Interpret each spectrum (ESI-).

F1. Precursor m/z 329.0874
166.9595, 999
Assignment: Best ion formula, uncertain: C14H17O9-. May be an in-source fragment. Some main peaks are unassigned, so the spectrum may be mixed. Retention 30.9 min. Energy setting: 35.

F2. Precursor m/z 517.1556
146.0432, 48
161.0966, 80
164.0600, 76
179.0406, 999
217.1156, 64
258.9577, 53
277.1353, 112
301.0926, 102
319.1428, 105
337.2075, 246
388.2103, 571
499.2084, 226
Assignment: Best ion formula, uncertain: C22H29O14-. This scan alone may not settle the call. The spectrum may be mixed. Retention 30.5 min. Energy setting: 35.

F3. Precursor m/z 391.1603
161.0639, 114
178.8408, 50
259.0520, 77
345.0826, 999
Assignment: Ion formula C17H27O10-; adduct and structure open. This scan alone may not settle the call. Some main peaks are unassigned, so the spectrum may be mixed. Retention 31.7 min. Energy setting: 35.

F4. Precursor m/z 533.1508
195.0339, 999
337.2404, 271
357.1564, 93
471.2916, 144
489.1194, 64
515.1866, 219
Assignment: Ion formula C22H29O15-; adduct and structure open. This scan alone may not settle the call. Retention 31.2 min. Energy setting: 35.

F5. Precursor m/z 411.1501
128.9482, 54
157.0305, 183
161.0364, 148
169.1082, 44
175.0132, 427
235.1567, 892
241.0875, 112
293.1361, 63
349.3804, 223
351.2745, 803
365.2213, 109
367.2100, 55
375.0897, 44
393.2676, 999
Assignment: Ion formula C16H27O12-; adduct and structure open. This scan alone may not settle the call. Some main peaks are unassigned, so the spectrum may be mixed. Retention 30.9 min. Energy setting: 35.

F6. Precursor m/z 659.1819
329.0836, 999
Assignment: Best ion formula, uncertain: C28H35O18-. Retention 30.9 min. Energy setting: 35.

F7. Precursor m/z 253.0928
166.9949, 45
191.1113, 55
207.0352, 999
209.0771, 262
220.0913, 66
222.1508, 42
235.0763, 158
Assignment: Best ion formula, uncertain: C9H17O8-. This scan alone may not settle the call. Some main peaks are unassigned, so the spectrum may be mixed. Retention 32.0 min. Energy setting: 35.

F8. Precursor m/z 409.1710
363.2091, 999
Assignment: Best ion formula, uncertain: C17H29O11-. This scan alone may not settle the call. Some main peaks are unassigned, so the spectrum may be mixed. Retention 30.4 min. Energy setting: 35.

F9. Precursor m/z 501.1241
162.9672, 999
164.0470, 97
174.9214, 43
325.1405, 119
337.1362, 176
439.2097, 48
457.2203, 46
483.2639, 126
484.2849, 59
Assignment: Ion formula C21H25O14-; adduct and structure open. This scan alone may not settle the call. Some main peaks are unassigned, so the spectrum may be mixed. Retention 32.3 min. Energy setting: 35.

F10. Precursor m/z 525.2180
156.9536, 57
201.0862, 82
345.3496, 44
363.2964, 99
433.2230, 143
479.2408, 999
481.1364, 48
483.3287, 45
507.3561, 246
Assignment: Best ion formula, uncertain: C22H37O14-. This scan alone may not settle the call. Some main peaks are unassigned, so the spectrum may be mixed. Retention 32.1 min. Energy setting: 35.

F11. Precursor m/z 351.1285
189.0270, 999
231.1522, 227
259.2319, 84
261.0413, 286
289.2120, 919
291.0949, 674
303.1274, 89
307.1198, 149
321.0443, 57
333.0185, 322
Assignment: Best ion formula, uncertain: C14H23O10-. This scan alone may not settle the call. Some main peaks are unassigned, so the spectrum may be mixed. Retention 31.6 min. Energy setting: 35.

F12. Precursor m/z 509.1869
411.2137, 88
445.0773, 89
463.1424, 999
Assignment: Ranked ion formulas (unconfirmed): C27H30FN4OS2-, score 0.19. Retention 30.8 min. Energy setting: 35.

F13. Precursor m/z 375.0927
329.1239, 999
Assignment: Best ion formula, uncertain: C15H19O11-. This ion alone may not settle the call. Some main peaks are unassigned, so the spectrum may be mixed. Retention 30.9 min. Energy setting: 35.

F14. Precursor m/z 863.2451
431.2645, 999 "C22H39O8-"
Assignment: Ion C36H47O24-, likely [2M-H]- of C18H24O12; structure open. This ion alone may not settle the call. Estimated probability 0.90. Retention 30.1 min. Energy setting: 35.

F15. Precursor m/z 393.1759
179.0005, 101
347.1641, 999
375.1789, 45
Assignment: Best ion formula, uncertain: C17H29O10-. Some main peaks are unassigned, so the spectrum may be mixed. Retention 32.2 min. Energy setting: 35.

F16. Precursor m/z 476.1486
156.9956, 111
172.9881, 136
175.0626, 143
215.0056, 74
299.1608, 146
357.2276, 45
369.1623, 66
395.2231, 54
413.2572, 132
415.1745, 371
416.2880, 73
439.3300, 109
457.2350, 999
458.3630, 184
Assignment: Best ion formula, uncertain: C20H27O13-. What was isolated is the M+1 isotope of that ion. Retention 30.3 min. Energy setting: 35.

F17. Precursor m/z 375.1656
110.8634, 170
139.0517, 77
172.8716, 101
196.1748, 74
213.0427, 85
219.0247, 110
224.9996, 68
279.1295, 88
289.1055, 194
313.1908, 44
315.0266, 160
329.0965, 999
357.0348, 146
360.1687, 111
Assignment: Best ion formula, uncertain: C17H27O9-. This scan alone may not settle the call. Some main peaks are unassigned, so the spectrum may be mixed. Retention 30.2 min. Energy setting: 35.

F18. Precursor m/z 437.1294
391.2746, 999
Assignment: Best ion formula, uncertain: C17H25O13-. This scan alone may not settle the call. Some main peaks are unassigned, so the spectrum may be mixed. Retention 31.5 min. Energy setting: 35.

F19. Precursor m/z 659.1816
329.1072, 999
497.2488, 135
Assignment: Best ion formula, uncertain: C28H35O18-. This scan alone may not settle the call. Retention 30.6 min. Energy setting: 35.

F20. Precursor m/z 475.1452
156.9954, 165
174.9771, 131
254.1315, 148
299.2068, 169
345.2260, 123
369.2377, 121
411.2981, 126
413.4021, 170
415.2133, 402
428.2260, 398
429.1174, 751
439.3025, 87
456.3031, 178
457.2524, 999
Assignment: Ion formula C20H27O13-; adduct and structure open. This scan alone may not settle the call. Some main peaks are unassigned, so the spectrum may be mixed. Retention 30.7 min. Energy setting: 35.

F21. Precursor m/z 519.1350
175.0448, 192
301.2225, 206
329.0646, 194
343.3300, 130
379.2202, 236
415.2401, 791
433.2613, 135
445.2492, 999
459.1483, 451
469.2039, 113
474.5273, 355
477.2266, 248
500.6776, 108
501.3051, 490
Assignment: Best ion formula, uncertain: C21H27O15-. This ion alone may not settle the call. Some main peaks are unassigned, so the spectrum may be mixed. Retention 31.6 min. Energy setting: 35.

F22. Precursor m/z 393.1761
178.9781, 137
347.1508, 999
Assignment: Best ion formula, uncertain: C17H29O10-. This scan alone may not settle the call. Some main peaks are unassigned, so the spectrum may be mixed. Retention 31.8 min. Energy setting: 35.

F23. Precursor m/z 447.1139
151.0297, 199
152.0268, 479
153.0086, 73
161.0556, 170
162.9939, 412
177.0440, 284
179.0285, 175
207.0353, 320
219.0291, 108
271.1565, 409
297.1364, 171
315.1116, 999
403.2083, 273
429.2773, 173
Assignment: Ion formula C18H23O13-; adduct and structure open. This scan alone may not settle the call. Retention 31.3 min. Energy setting: 35.

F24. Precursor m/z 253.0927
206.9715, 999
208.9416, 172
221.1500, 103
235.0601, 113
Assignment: Ion formula C9H17O8-; adduct and structure open. This scan alone may not settle the call. Some main peaks are unassigned, so the spectrum may be mixed. Retention 31.3 min. Energy setting: 35.

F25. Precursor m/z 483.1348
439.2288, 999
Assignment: Best ion formula, uncertain: C18H27O15-. This ion alone may not settle the call. Some main peaks are unassigned, so the spectrum may be mixed. Retention 31.5 min. Energy setting: 35.

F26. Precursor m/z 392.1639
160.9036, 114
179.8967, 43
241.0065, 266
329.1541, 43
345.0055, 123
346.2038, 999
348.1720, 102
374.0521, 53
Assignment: Best ion formula, uncertain: C17H27O10-. What was isolated is the M+1 isotope of that ion. Retention 32.1 min. Energy setting: 35.

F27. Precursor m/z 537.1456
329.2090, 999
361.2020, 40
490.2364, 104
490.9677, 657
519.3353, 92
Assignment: Best ion formula, uncertain: C21H29O16-. This scan alone may not settle the call. Some main peaks are unassigned, so the spectrum may be mixed. Retention 31.4 min. Energy setting: 35.

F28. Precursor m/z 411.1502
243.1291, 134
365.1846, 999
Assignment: Best ion formula, uncertain: C16H27O12-. This scan alone may not settle the call. Some main peaks are unassigned, so the spectrum may be mixed. Retention 31.8 min. Energy setting: 35.

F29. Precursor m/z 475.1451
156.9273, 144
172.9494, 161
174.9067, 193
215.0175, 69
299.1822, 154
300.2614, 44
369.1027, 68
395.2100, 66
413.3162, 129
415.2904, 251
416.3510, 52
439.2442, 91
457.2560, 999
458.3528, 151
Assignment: Ion formula C20H27O13-; adduct and structure open. This scan alone may not settle the call. Some main peaks are unassigned, so the spectrum may be mixed. Retention 30.3 min. Energy setting: 35.

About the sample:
Listed for the study as a whole: Petroselinum crispum, blank sample
Acquired on: LTQ-FT (Thermo Fisher Scientific)
This injection: organism: Petroselinum crispum; treatment: cultivation shelf grown; tissue: root; cultivar: Paramount
Data set: LC-MS analysis of parsley
Accession: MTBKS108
